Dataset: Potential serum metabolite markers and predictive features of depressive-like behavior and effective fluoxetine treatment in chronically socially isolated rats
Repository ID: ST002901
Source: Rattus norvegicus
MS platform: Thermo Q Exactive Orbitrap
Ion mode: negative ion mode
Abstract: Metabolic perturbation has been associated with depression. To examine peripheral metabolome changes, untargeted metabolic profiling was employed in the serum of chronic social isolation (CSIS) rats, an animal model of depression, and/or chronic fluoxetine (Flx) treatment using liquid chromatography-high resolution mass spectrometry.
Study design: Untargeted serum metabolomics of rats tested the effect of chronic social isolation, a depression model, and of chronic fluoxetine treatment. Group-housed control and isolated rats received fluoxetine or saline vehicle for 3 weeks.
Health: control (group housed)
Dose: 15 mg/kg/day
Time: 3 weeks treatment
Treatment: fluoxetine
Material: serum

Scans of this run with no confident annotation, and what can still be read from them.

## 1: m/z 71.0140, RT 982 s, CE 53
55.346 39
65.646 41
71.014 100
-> Ion formula probably C3H3O2-. This ion alone may not settle the call.

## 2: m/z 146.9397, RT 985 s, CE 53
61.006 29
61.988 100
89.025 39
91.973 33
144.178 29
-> Likely inorganic or metal-containing ion. This scan alone may not settle the call.

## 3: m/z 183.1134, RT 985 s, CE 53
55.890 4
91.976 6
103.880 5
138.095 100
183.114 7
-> Ion formula probably C9H15N2O2-. Much of the strong signal is not assigned to this ion.

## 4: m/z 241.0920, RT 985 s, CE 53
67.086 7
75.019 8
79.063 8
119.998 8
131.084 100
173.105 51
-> Ion formula probably C7H14N4NaO4-. This ion alone may not settle the call.
Peak assignments: m/z 131.084 C5H11N2O2-; m/z 173.105 C6H13N4O2- loss of CHNaO2

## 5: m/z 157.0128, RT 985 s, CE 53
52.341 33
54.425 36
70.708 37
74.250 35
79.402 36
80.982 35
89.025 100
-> Ion formula probably C5H2N4NaO-. This ion alone may not settle the call. Much of the strong signal is not assigned to this ion.

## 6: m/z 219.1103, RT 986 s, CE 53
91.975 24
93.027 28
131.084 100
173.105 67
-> Ion formula probably C7H15N4O4-.
Peak assignments: m/z 131.084 C5H11N2O2- loss of C2H4N2O2; m/z 173.105 C6H13N4O2- loss of CH2O2

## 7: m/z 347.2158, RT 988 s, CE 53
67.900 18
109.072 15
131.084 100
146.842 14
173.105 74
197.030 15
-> Ion formula probably C12H27N8O4-. This ion alone may not settle the call.
Peak assignments: m/z 131.084 C5H11N2O2-; m/z 173.105 C6H13N4O2-

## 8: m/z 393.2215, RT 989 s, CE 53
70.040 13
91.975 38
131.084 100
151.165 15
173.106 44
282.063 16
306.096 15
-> Ion formula probably C13H29N8O6-. This ion alone may not settle the call.
Peak assignments: m/z 131.084 C5H11N2O2-; m/z 173.106 C6H13N4O2-

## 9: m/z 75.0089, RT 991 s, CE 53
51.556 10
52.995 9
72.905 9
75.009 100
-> Composition C2H3O3-; not identified further. This scan alone may not settle the call.

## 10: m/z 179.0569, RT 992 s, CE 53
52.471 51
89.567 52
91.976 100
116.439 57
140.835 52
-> Ion formula probably C7H7N4O2-. This scan alone may not settle the call. Much of the strong signal is not assigned to this ion.

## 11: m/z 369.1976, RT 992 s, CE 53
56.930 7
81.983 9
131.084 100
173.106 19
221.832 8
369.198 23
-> Ion formula probably C12H26N8NaO4-. This ion alone may not settle the call.

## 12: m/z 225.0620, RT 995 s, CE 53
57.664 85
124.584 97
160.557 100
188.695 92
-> Ion formula probably C8H9N4O4-. This ion alone may not settle the call. Much of the strong signal is not assigned to this ion.

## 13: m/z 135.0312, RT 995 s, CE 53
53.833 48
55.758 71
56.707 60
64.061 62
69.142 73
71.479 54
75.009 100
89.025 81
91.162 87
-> Ion formula probably C5H3N4O-. Much of the strong signal is not assigned to this ion.

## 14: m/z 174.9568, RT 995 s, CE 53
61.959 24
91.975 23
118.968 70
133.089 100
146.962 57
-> Likely inorganic or metal-containing ion. The spectrum may be mixed.

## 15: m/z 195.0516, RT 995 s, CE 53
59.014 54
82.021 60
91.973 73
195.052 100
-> Ion formula probably C7H7N4O3-. This scan alone may not settle the call.
